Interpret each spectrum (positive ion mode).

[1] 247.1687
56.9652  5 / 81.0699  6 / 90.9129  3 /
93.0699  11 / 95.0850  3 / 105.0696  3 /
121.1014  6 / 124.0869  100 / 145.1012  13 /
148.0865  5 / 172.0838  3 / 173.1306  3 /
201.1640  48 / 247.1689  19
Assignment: Tentative composition C16H23O2+. tR 5.1 min.

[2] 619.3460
148.0732  21 = C7H11NNaO+ / 184.0733  2 / 202.0838  78 = C10H13NNaO2+ /
203.0874  4 / 315.1672  100 / 316.1707  8 /
327.1675  24 / 328.1701  2 / 619.3466  10 = precursor
Assignment: [M+Na]+ of C33H48N4O6, probably Stercobilinogen, CCC1C(=O)NC(Cc2[nH]c(Cc3[nH]c(CC4NC(=O)C(C)C4CC)c(C)c3CCC(=O)O)c(CCC(=O)O)c2C)C1C. Estimated probability 0.77. tR 5.1 min.
Ranked candidates for C33H48N4O6 [M+Na]+: Stercobilinogen, CCC1C(=O)NC(Cc2[nH]c(Cc3[nH]c(CC4NC(=O)C(C)C4CC)c(C)c3CCC(=O)O)c(CCC(=O)O)c2C)C1C, p=0.77 | something else, p=0.23

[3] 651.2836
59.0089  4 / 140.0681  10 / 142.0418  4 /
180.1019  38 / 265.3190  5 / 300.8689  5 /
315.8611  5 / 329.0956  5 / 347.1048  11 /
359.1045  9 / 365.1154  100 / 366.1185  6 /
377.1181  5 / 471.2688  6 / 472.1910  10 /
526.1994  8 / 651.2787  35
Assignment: Tentative formulas, best first: C40H40N2NaO5+ 0.31. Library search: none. tR 5.1 min.

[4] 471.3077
69.0702  3 = C5H9+ / 81.0700  6 = C6H9+ / 93.0700  4 = C7H9+ /
95.0856  9 = C7H11+ / 107.0854  9 = C8H11+ / 109.1012  11 = C8H13+ /
119.0855  8 = C9H11+ / 121.1010  7 = C9H13+ / 123.1168  3 = C9H15+ /
127.1114  4 = C8H15O+ / 131.0855  3 = C10H11+ / 133.1010  8 = C10H13+ /
135.1167  10 = C10H15+ / 140.0683  3 / 145.1008  9 = C11H13+ /
147.1169  14 = C11H15+ / 159.1170  17 = C12H15+ / 161.1327  3 = C12H17+ /
171.1170  7 = C13H15+ / 173.1323  7 = C13H17+ / 199.1483  4 = C15H19+ /
425.3475  2 / 427.2482  2 / 431.2440  26 /
435.3275  3 / 449.2574  55 / 453.2943  17 /
471.3080  100 = precursor
Assignment: Ion C27H44NaO5+, likely [M+Na]+ of C27H44O5; structure open. This scan alone may not settle the call. Estimated probability 0.87. tR 5.1 min.
Ranked candidates for C27H44O5 [M+Na]+: 2-Deoxyecdysone, CC(C(O)CCC(C)(C)O)C1CCC2(O)C3=CC(=O)C4CC(O)CCC4(C)C3CCC12C, p=0.13 | something else, p=0.87

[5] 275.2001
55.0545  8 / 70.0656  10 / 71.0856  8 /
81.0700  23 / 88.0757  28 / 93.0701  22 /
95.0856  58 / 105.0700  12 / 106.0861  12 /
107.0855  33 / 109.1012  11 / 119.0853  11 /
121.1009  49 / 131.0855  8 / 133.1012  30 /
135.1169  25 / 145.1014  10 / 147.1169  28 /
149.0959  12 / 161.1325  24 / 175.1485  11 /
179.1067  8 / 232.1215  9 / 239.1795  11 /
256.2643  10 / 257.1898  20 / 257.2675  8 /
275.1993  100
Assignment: Precursor loses H2O to 257.1898, 2 H2O to 239.1795. Low-mass fragments fit 161.1325 C12H17+, 147.1169 C11H15+, 145.1014 C11H13+, 135.1169 C10H15+, 133.1012 C10H13+, 131.0855 C10H11+, 121.1009 C9H13+, 119.0853 C9H11+, 109.1012 C8H13+, 107.0855 C8H11+, 105.0700 C8H9+, 95.0856 C7H11+, 93.0701 C7H9+, 81.0700 C6H9+, 71.0856 C5H11+, 70.0656 C4H8N+, 55.0545 C4H7+. Often a marker: 70.0656 (proline immonium); isomers are possible. No confident formula. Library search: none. tR 5.1 min.

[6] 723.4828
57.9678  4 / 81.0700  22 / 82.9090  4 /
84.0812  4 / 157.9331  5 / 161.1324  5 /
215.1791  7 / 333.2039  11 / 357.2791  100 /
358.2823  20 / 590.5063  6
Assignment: Low-mass fragments fit 161.1324 C12H17+, 81.0700 C6H9+. No confident formula. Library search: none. tR 5.2 min.

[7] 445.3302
69.0702  36 = C5H9+ / 81.0701  50 = C6H9+ / 93.0698  27 = C7H9+ /
95.0855  52 = C7H11+ / 105.0700  25 = C8H9+ / 107.0857  36 = C8H11+ /
109.1013  56 = C8H13+ / 119.0856  23 = C9H11+ / 121.1009  26 = C9H13+ /
123.1172  29 = C9H15+ / 133.1010  24 = C10H13+ / 135.1170  17 = C10H15+ /
145.1011  26 = C11H13+ / 147.1167  19 = C11H15+ / 149.0963  17 = C10H13O+ /
159.0808  17 = C11H11O+ / 159.1171  26 = C12H15+ / 161.1323  17 = C12H17+ /
173.0965  25 = C12H13O+ / 175.1120  35 = C12H15O+ / 199.1483  18 = C15H19+ /
247.1703  17 = C16H23O2+ / 275.1635  22 = C17H23O3+ / 301.2161  22 = C20H29O2+ /
381.2784  31 = C26H37O2+ (loss of C2H8O2) / 409.3102  27 = C28H41O2+ (loss of 2 H2O) / 427.3255  100 /
445.3297  41 = precursor
Assignment: Composition C28H45O4+; not identified further. Class: Steroids and steroid derivatives. Estimated probability 1.00. tR 5.2 min.

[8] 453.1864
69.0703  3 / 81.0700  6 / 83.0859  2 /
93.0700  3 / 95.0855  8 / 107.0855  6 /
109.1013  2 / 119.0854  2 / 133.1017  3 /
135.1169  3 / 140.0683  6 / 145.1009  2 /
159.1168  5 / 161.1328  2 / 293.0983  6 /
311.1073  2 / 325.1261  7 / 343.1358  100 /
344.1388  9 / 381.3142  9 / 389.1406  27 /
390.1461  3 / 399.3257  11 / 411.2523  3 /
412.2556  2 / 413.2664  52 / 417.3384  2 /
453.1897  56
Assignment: Low-mass fragments fit 107.0855 C8H11+, 95.0855 C7H11+, 81.0700 C6H9+. No confident formula. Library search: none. tR 5.2 min.

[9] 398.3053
67.0545  7 = C5H7+ / 81.0700  13 = C6H9+ / 83.0857  8 = C6H11+ /
93.0697  7 = C7H9+ / 95.0853  16 = C7H11+ / 105.0699  7 = C8H9+ /
107.0858  15 = C8H11+ / 109.1011  19 = C8H13+ / 119.0852  9 = C9H11+ /
121.1012  18 = C9H13+ / 133.1011  11 = C10H13+ / 135.1163  15 = C10H15+ /
145.1011  8 = C11H13+ / 147.1167  13 = C11H15+ / 149.1325  9 = C11H17+ /
161.1324  18 = C12H17+ / 175.1476  9 = C13H19+ / 199.1489  7 = C15H19+ /
211.1478  5 = C16H19+ / 215.1795  30 = C16H23+ / 221.1537  9 = C14H21O2+ /
247.1679  17 / 249.1837  5 = C16H25O2+ / 272.1276  18 /
273.1311  10 / 275.1999  8 = C18H27O2+ / 357.2788  100 = C24H37O2+ (loss of C2H3N) /
358.2818  10
Assignment: Tentative composition C26H40NO2+. Estimated probability 0.65. tR 5.3 min.
Ranked candidates for C26H43NO4 [M+H-2H2O]+: CC(=O)NC1CC2CC(O)CCC2(C)C2CCC3(C)C(C(C)CCC(=O)O)CCC3C12, p=0.10 | CC(=O)NC1CCC2(C)C(C1)CC(O)C1C2CCC2(C)C(C(C)CCC(=O)O)CCC12 (in silico), p=0.07 | something else, p=0.83

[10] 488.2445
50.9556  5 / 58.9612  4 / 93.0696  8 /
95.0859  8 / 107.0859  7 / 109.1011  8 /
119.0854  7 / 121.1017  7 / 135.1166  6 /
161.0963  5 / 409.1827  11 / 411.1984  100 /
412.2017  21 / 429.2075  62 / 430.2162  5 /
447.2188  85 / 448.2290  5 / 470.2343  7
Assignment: Low-mass fragments fit 135.1166 C10H15+, 121.1017 C9H13+, 119.0854 C9H11+, 109.1011 C8H13+, 107.0859 C8H11+, 95.0859 C7H11+, 93.0696 C7H9+. Tentative formulas, best first: C27H38NO5S+ 0.14. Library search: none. tR 5.3 min.

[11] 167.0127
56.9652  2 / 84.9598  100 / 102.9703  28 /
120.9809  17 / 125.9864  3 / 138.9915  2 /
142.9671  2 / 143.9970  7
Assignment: Reads as inorganic or metal-containing ion. Estimated probability 0.80. tR 5.3 min.

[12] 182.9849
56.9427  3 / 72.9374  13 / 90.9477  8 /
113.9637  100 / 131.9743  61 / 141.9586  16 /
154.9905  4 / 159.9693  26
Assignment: Reads as inorganic or metal-containing ion. Estimated probability 0.80. tR 5.3 min.

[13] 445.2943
69.0702  8 = C5H9+ / 81.0701  10 = C6H9+ / 83.0858  3 = C6H11+ /
93.0699  5 = C7H9+ / 95.0856  12 = C7H11+ / 105.0695  3 = C8H9+ /
107.0855  12 = C8H11+ / 109.1014  13 = C8H13+ / 121.1012  4 = C9H13+ /
123.1170  4 = C9H15+ / 133.1012  4 = C10H13+ / 135.1169  4 = C10H15+ /
145.1016  5 = C11H13+ / 147.1174  8 = C11H15+ / 149.0962  8 = C10H13O+ /
149.1326  5 = C11H17+ / 153.0540  3 = C8H9O3+ / 161.1320  4 = C12H17+ /
189.1273  4 = C13H17O+ / 243.1367  3 / 255.2113  11 = C19H27+ /
381.2789  4 = C26H37O2+ (loss of CH2O2 + H2O) / 399.2888  8 = C26H39O3+ (loss of CH2O2) / 409.2662  3 /
409.3120  9 / 427.2762  4 / 427.3306  15 /
445.2962  100 = precursor
Assignment: Composition C27H41O5+; not identified further. Estimated probability 0.96. tR 5.3 min.

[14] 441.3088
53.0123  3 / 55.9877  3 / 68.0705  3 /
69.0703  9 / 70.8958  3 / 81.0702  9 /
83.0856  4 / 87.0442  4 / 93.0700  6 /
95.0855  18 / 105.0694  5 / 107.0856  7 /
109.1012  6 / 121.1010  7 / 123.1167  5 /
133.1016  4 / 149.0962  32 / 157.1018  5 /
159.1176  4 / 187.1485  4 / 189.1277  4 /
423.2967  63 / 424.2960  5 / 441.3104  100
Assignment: Tentative formulas, best first: C20H46N2O6P+ 0.78; C25H42N2NaO3+ 0.19. The first would be C20H45N2O6P as [M+H]+. Assuming C20H46N2O6P+: assigned ions: 423.2967 C20H44N2O5P+, 189.1277 C13H17O+, 187.1485 C14H19+, 159.1176 C12H15+, 157.1018 C12H13+, 149.0962 C10H13O+, 133.1016 C10H13+, 123.1167 C9H15+, 121.1010 C9H13+, 109.1012 C8H13+, 107.0856 C8H11+, 105.0694 C8H9+, 95.0855 C7H11+, 93.0700 C7H9+, 87.0442 C4H7O2+, 83.0856 C6H11+, 81.0702 C6H9+, 69.0703 C5H9+. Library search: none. tR 5.3 min.

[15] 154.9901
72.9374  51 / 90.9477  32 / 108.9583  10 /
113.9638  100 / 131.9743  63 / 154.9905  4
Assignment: Reads as inorganic or metal-containing ion. Estimated probability 0.80. tR 5.3 min.

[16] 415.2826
81.0700  15 = C6H9+ / 93.0697  8 = C7H9+ / 95.0856  18 = C7H11+ /
107.0855  16 = C8H11+ / 109.1014  19 = C8H13+ / 119.0859  7 = C9H11+ /
121.1012  20 = C9H13+ / 133.1012  8 = C10H13+ / 135.0803  8 = C9H11O+ /
135.1170  13 = C10H15+ / 145.1013  6 = C11H13+ / 147.1164  16 = C11H15+ /
149.1329  7 = C11H17+ / 159.1167  15 = C12H15+ / 161.1321  16 = C12H17+ /
187.1480  7 = C14H19+ / 201.1640  6 = C15H21+ / 211.1485  17 = C16H19+ /
233.1534  7 = C15H21O2+ / 257.1530  6 / 285.1843  6 /
287.2016  7 = C19H27O2+ / 357.2799  37 = C24H37O2+ (loss of H3NaO2) / 379.2636  33 /
397.2705  100 = C24H38NaO3+ (loss of H2O) / 397.3133  21 / 398.2730  6 /
415.2805  92 = precursor
Assignment: Ion C24H40NaO4+, likely [M+Na]+ of C24H40O4; structure open. Class: Steroids and steroid derivatives. Estimated probability 0.84. tR 5.3 min.
Ranked candidates for C24H40O4 [M+Na]+: Isodeoxycholic acid, CC(CCC(=O)O)C1CCC2C3C(O)CC4CCCCC4(C)C3CC(O)C12C, p=0.11 | Deoxycholic acid, CC(CCC(=O)O)C1CCC2C3CCC4CC(O)CCC4(C)C3CC(O)C12C, p=0.07 | 3alpha,7alpha,12alpha-Trihydroxy-5beta-cholan-24-al, CC(CCC=O)C1CCC2C3C(O)CC4CC(O)CCC4(C)C3CC(O)C12C, p=0.06 | CC(CCC(=O)O)C1CCC2C3CCC4CC(O)CCC4(C)C3C(O)CC12C, p=0.05 | Avideoxycholic acid, CC(CCC(=O)O)C1C(O)CC2C3CCC4CC(O)CCC4(C)C3CCC21C, p=0.05 | something else, p=0.66

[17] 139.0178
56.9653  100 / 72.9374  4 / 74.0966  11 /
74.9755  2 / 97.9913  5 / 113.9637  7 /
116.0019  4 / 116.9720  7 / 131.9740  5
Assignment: Reads as inorganic or metal-containing ion. Estimated probability 0.80. tR 5.4 min.

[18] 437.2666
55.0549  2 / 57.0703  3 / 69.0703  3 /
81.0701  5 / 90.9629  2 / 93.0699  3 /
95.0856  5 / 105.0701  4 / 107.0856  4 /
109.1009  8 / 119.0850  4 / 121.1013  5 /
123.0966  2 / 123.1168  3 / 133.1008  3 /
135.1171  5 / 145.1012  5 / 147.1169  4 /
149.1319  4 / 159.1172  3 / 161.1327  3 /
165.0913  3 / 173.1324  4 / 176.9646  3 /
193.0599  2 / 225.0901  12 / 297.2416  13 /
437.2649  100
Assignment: Low-mass fragments fit 173.1324 C13H17+, 161.1327 C12H17+, 159.1172 C12H15+, 149.1319 C11H17+, 147.1169 C11H15+, 145.1012 C11H13+, 135.1171 C10H15+, 133.1008 C10H13+, 123.1168 C9H15+, 121.1013 C9H13+, 119.0850 C9H11+, 109.1009 C8H13+, 107.0856 C8H11+, 105.0701 C8H9+, 95.0856 C7H11+, 93.0699 C7H9+, 81.0701 C6H9+, 69.0703 C5H9+, 57.0703 C4H9+, 55.0549 C4H7+. Tentative formulas, best first: C21H42O7P+ 0.48; C28H37O4+ 0.29. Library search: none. tR 5.4 min.

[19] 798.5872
145.1012  9 = C11H13+ / 149.1325  3 / 201.1638  2 /
215.1792  3 / 245.1544  2 / 309.2569  52 = C23H33+ /
310.2604  5 / 319.2423  4 / 337.2522  17 = C24H33O+ /
338.2553  2 / 355.2634  52 = C24H35O2+ / 356.2662  6 /
373.2739  79 = C24H37O3+ / 374.2770  9 / 391.2844  100 = C24H39O4+ /
392.2877  12
Assignment: [2M+NH4]+ of C24H38O4; best candidate, uncertain: 12-Ketolithocholic acid, CC(CCC(=O)O)C1CCC2C3CCC4CC(O)CCC4(C)C3CC(=O)C12C. Class: Steroids and steroid derivatives. This ion alone may not settle the call. Estimated probability 0.53. tR 5.4 min.

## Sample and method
Organism or sample type: Rattus norvegicus
Mass spectrometer: maXis
Material: feces
Method: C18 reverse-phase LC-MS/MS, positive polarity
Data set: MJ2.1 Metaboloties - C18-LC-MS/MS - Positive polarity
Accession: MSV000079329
